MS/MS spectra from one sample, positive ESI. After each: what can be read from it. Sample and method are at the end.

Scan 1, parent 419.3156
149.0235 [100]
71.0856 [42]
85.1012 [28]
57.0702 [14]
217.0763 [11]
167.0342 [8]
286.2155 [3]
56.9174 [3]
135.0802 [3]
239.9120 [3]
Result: Formula candidates: C26H43O4+ 0.90. If C26H43O4+: fragment formulas: 167.0342 C8H7O4+, 149.0235 C8H5O3+, 85.1012 C6H13+, 71.0856 C5H11+, 57.0702 C4H9+. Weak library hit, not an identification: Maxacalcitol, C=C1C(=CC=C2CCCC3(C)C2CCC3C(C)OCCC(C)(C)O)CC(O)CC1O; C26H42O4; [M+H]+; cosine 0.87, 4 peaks. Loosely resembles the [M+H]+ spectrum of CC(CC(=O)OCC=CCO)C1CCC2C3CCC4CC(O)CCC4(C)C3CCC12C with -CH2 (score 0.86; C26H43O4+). tR 30.3 min.

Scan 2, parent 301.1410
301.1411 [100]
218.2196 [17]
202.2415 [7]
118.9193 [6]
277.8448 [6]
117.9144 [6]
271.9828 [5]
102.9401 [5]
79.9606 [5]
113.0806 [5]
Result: Ion formula C16H22NaO4+; adduct and structure open. Another ion of the same compound would help confirm this. tR 30.5 min.

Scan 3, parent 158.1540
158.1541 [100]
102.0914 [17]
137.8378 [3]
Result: Ion C9H20NO+, likely [M+H]+ of C9H19NO; structure open. A better scan would help confirm this. tR 30.7 min.
Assigned peaks: 102.0914 = C5H12NO+ loss of C4H8; 158.1541 = C9H20NO+ precursor

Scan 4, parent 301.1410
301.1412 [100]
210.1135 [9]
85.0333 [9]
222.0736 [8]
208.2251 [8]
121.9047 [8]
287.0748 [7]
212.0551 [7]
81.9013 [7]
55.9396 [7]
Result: Ion formula C16H22NaO4+; adduct and structure open. Another ion of the same compound would help confirm this. tR 30.9 min.

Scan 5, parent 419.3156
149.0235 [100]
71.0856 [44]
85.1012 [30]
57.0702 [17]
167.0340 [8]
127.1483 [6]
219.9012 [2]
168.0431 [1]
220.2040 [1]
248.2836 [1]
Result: Formula candidates: C26H43O4+ 0.89. If C26H43O4+: main product ions: 167.0340 C8H7O4+, 149.0235 C8H5O3+, 127.1483 C9H19+, 85.1012 C6H13+, 71.0856 C5H11+, 57.0702 C4H9+. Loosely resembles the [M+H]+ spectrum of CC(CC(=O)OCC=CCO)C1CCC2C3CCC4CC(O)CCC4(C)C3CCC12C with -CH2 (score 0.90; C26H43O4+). tR 31.4 min.

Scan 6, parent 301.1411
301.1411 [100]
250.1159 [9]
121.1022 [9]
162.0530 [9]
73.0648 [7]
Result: Ion formula probably C16H22NaO4+. A better scan would help confirm this. tR 31.5 min.

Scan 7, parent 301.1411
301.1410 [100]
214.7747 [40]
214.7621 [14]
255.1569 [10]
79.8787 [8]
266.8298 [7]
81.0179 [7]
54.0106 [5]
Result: Ion formula probably C16H22NaO4+. A better scan would help confirm this. tR 31.9 min.

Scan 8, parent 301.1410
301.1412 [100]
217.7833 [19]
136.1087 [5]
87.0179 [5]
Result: Ion formula C16H22NaO4+; adduct and structure open. Another ion of the same compound would help confirm this. tR 32.3 min.

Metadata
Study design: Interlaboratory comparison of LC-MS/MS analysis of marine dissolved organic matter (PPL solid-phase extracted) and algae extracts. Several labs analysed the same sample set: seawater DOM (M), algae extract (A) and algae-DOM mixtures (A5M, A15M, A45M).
Run type: pooled QC
Method: laboratory 24
Title: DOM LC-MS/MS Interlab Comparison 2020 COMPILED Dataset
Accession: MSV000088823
